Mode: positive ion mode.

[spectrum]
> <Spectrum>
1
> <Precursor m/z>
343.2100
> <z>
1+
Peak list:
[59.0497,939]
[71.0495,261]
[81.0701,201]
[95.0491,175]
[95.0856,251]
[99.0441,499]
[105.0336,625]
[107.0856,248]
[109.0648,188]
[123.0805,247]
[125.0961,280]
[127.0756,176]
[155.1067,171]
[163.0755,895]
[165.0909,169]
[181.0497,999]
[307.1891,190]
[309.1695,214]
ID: Best ion formula, uncertain: C18H31O6+. tR 160 s.
Assigned peaks: m/z 59.0497 C3H7O+; m/z 71.0495 C4H7O+; m/z 81.0701 C6H9+; m/z 95.0491 C6H7O+; m/z 95.0856 C7H11+; m/z 99.0441 C5H7O2+; m/z 105.0336 C7H5O+; m/z 107.0856 C8H11+; m/z 109.0648 C7H9O+; m/z 123.0805 C8H11O+; m/z 125.0961 C8H13O+; m/z 127.0756 C7H11O2+; m/z 155.1067 C9H15O2+; m/z 163.0755 C10H11O2+; m/z 165.0909 C10H13O2+; m/z 181.0497 C9H9O4+; m/z 307.1891 C18H27O4+ (2 H2O lost); m/z 309.1695 C17H25O5+ (CH6O lost)

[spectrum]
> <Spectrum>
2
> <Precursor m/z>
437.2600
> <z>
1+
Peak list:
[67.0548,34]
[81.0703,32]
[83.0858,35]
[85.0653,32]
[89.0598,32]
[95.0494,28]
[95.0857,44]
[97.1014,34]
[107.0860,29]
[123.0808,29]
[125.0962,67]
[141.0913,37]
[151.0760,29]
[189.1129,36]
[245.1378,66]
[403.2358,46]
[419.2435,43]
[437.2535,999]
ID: Fragments with one fitting formula: 107.0860 C8H11+, 97.1014 C7H13+, 95.0857 C7H11+, 89.0598 C4H9O2+, 83.0858 C6H11+, 81.0703 C6H9+, 67.0548 C5H7+. No confident formula. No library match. tR 161 s.

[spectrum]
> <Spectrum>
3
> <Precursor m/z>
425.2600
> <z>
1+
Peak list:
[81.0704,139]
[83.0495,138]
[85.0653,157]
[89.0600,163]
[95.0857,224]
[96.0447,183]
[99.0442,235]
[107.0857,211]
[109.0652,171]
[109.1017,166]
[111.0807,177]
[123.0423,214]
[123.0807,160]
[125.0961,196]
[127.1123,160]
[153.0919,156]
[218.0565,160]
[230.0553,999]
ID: Fragments with one fitting formula: 109.1017 C8H13+, 107.0857 C8H11+, 95.0857 C7H11+, 89.0600 C4H9O2+, 81.0704 C6H9+. No confident formula. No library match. tR 161 s.

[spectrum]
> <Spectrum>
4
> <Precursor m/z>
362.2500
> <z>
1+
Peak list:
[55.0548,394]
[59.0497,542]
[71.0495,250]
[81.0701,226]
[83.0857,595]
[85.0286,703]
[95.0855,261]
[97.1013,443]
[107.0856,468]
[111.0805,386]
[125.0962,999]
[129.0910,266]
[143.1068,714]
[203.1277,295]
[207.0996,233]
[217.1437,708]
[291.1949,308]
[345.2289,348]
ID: Fragments with one fitting formula: 107.0856 C8H11+, 97.1013 C7H13+, 95.0855 C7H11+, 85.0286 C4H5O2+, 83.0857 C6H11+, 81.0701 C6H9+, 59.0497 C3H7O+, 55.0548 C4H7+. No confident formula. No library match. tR 161 s.

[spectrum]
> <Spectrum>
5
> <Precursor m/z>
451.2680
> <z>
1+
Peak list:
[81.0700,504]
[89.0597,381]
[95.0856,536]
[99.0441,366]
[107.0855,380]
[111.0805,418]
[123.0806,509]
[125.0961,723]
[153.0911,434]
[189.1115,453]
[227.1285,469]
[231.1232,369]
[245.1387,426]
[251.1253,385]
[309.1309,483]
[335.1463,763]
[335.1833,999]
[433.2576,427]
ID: Mass differences fit H2O to 433.2576. Fragments with one fitting formula: 107.0855 C8H11+, 95.0856 C7H11+, 89.0597 C4H9O2+, 81.0700 C6H9+. Candidate ion formulas, none certain: C23H40NaO7+ (100% of fragment height). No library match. tR 162 s.

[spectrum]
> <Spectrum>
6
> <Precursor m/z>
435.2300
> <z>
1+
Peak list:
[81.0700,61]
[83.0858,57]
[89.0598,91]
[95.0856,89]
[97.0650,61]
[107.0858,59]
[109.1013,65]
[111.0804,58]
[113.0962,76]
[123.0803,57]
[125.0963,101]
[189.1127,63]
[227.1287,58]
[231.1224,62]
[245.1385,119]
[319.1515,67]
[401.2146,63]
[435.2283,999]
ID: Best ion formula, uncertain: C26H36KO3+. Another ion of the same compound would help confirm this. tR 163 s.
Assigned peaks: m/z 81.0700 C6H9+; m/z 83.0858 C6H11+; m/z 95.0856 C7H11+; m/z 97.0650 C6H9O+; m/z 107.0858 C8H11+; m/z 109.1013 C8H13+; m/z 111.0804 C7H11O+; m/z 113.0962 C7H13O+; m/z 123.0803 C8H11O+; m/z 125.0963 C8H13O+; m/z 435.2283 precursor

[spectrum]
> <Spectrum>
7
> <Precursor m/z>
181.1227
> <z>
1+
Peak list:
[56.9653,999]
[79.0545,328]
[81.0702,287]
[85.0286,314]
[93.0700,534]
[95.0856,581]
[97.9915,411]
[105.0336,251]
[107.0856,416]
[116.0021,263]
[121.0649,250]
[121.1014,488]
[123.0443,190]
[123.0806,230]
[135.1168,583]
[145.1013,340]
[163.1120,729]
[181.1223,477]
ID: The ion is C11H17O2+. tR 164 s.
Assigned peaks: m/z 79.0545 C6H7+; m/z 81.0702 C6H9+; m/z 85.0286 C4H5O2+ (C7H12 lost); m/z 93.0700 C7H9+ (C4H8O2 lost); m/z 95.0856 C7H11+ (C4H6O2 lost); m/z 107.0856 C8H11+ (C3H6O2 lost); m/z 121.0649 C8H9O+ (C3H8O lost); m/z 121.1014 C9H13+ (C2H4O2 lost); m/z 123.0443 C7H7O2+ (C4H10 lost); m/z 123.0806 C8H11O+ (C3H6O lost); m/z 135.1168 C10H15+ (CH2O2 lost); m/z 145.1013 C11H13+ (2 H2O lost); m/z 163.1120 C11H15O+ (H2O lost); m/z 181.1223 precursor

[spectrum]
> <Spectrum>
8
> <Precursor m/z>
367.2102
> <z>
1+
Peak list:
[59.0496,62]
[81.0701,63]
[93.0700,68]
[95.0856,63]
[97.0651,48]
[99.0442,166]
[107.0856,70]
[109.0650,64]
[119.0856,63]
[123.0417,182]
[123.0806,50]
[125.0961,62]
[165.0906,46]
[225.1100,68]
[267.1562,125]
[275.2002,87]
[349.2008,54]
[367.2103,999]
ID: Best ion formula, uncertain: C20H31O6+. This scan alone may not settle the call. tR 164 s.
Assigned peaks: m/z 59.0496 C3H7O+; m/z 81.0701 C6H9+; m/z 93.0700 C7H9+; m/z 95.0856 C7H11+; m/z 97.0651 C6H9O+; m/z 99.0442 C5H7O2+; m/z 107.0856 C8H11+; m/z 109.0650 C7H9O+; m/z 119.0856 C9H11+; m/z 123.0806 C8H11O+; m/z 125.0961 C8H13O+; m/z 165.0906 C10H13O2+; m/z 275.2002 C18H27O2+ (C2H4O4 lost); m/z 349.2008 C20H29O5+ (H2O lost); m/z 367.2103 precursor

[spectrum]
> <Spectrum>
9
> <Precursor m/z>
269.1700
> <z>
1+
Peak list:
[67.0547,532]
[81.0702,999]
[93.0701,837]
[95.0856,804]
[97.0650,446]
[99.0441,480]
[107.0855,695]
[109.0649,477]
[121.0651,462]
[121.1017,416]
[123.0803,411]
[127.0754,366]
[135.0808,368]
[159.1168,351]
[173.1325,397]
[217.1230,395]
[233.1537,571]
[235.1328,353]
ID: Fragments with one fitting formula: 121.1017 C9H13+, 107.0855 C8H11+, 95.0856 C7H11+, 93.0701 C7H9+, 81.0702 C6H9+, 67.0547 C5H7+. No confident formula. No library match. tR 164 s.

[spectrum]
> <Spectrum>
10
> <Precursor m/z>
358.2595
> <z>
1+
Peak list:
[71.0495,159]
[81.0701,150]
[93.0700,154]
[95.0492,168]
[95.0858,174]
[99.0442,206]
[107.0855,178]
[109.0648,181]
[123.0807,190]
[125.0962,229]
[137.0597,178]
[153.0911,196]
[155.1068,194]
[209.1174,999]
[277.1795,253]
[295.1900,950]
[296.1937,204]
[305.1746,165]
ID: Ion C19H36NO5+, likely [M+NH4]+ of C19H32O5; structure open. This scan alone may not settle the call. tR 164 s.
Assigned peaks: m/z 71.0495 C4H7O+; m/z 81.0701 C6H9+; m/z 93.0700 C7H9+; m/z 95.0492 C6H7O+; m/z 95.0858 C7H11+; m/z 99.0442 C5H7O2+; m/z 107.0855 C8H11+; m/z 109.0648 C7H9O+; m/z 123.0807 C8H11O+; m/z 125.0962 C8H13O+; m/z 137.0597 C8H9O2+; m/z 153.0911 C9H13O2+; m/z 155.1068 C9H15O2+; m/z 277.1795 C17H25O3+ (C2H11NO2 lost); m/z 295.1900 C17H27O4+ (C2H9NO lost)

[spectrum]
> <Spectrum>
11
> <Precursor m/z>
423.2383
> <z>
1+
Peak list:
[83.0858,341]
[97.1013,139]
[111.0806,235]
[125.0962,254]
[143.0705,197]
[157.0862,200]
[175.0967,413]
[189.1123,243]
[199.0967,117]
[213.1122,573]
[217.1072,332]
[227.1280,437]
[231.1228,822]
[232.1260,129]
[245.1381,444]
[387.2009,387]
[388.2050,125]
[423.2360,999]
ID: Fragments with one fitting formula: 97.1013 C7H13+, 83.0858 C6H11+. Candidate ion formulas, none certain: C23H35O7+ (87% of fragment height); C24H31N4O3+ (88% of fragment height). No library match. tR 165 s.

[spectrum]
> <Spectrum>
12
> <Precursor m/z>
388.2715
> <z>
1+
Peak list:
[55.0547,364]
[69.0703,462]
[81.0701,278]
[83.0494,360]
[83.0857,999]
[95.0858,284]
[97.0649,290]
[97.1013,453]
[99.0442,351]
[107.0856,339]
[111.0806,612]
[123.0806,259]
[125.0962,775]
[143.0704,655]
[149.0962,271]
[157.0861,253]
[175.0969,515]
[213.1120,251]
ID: Best ion formula, uncertain: C20H38NO6+. Another ion of the same compound would help confirm this. tR 165 s.
Assigned peaks: m/z 55.0547 C4H7+; m/z 69.0703 C5H9+; m/z 81.0701 C6H9+; m/z 83.0494 C5H7O+; m/z 83.0857 C6H11+; m/z 95.0858 C7H11+; m/z 97.0649 C6H9O+; m/z 97.1013 C7H13+; m/z 99.0442 C5H7O2+; m/z 107.0856 C8H11+; m/z 111.0806 C7H11O+; m/z 123.0806 C8H11O+; m/z 125.0962 C8H13O+; m/z 143.0704 C7H11O3+; m/z 149.0962 C10H13O+; m/z 157.0861 C8H13O3+; m/z 175.0969 C8H15O4+; m/z 213.1120 C11H17O4+

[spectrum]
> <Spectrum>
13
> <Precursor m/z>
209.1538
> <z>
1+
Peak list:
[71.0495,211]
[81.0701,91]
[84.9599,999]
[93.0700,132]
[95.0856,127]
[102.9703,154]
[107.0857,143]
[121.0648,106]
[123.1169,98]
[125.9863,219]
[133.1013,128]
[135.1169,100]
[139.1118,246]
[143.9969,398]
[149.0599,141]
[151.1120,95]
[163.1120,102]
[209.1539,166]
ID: Ion C13H21O2+, likely [M+H]+ of C13H20O2; structure open. Some main peaks are unassigned, so the spectrum may be mixed. tR 165 s.

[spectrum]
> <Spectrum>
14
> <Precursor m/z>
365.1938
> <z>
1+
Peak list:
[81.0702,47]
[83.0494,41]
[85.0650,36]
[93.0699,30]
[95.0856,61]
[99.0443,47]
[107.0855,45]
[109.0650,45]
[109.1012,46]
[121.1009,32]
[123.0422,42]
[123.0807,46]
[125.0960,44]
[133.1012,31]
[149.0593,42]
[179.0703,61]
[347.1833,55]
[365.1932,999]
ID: Best ion formula, uncertain: C20H29O6+. This scan alone may not settle the call. tR 166 s.
Assigned peaks: m/z 81.0702 C6H9+; m/z 83.0494 C5H7O+; m/z 85.0650 C5H9O+; m/z 93.0699 C7H9+; m/z 95.0856 C7H11+; m/z 99.0443 C5H7O2+; m/z 107.0855 C8H11+; m/z 109.0650 C7H9O+; m/z 109.1012 C8H13+; m/z 121.1009 C9H13+; m/z 123.0807 C8H11O+; m/z 125.0960 C8H13O+; m/z 133.1012 C10H13+; m/z 149.0593 C9H9O2+; m/z 179.0703 C10H11O3+; m/z 347.1833 C20H27O5+ (H2O lost); m/z 365.1932 precursor

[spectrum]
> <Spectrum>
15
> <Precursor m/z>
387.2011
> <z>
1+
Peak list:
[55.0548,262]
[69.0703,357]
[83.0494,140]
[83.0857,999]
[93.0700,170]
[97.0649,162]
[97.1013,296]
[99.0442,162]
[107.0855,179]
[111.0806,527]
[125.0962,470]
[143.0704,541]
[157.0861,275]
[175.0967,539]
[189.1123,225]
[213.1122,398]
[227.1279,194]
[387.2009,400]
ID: Ion C19H31O8+, likely [M+H]+ of C19H30O8; structure open. This scan alone may not settle the call. tR 166 s.
Assigned peaks: m/z 55.0548 C4H7+; m/z 69.0703 C5H9+; m/z 83.0494 C5H7O+; m/z 83.0857 C6H11+; m/z 93.0700 C7H9+; m/z 97.0649 C6H9O+; m/z 97.1013 C7H13+; m/z 99.0442 C5H7O2+; m/z 107.0855 C8H11+; m/z 111.0806 C7H11O+; m/z 125.0962 C8H13O+; m/z 143.0704 C7H11O3+; m/z 157.0861 C8H13O3+; m/z 175.0967 C8H15O4+; m/z 189.1123 C9H17O4+; m/z 213.1122 C11H17O4+; m/z 227.1279 C12H19O4+; m/z 387.2009 precursor

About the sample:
Source: Homo sapiens
Mass spectrometer: Q Exactive
Study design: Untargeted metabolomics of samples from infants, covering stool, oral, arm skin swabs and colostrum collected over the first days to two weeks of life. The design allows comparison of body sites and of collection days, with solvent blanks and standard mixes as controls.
Extract: ethanol-water (9:1)
Method: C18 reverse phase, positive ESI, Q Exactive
Material: oral cavity swab
Time: day 3
Tags: SEED, untargeted metabolomics, fecal
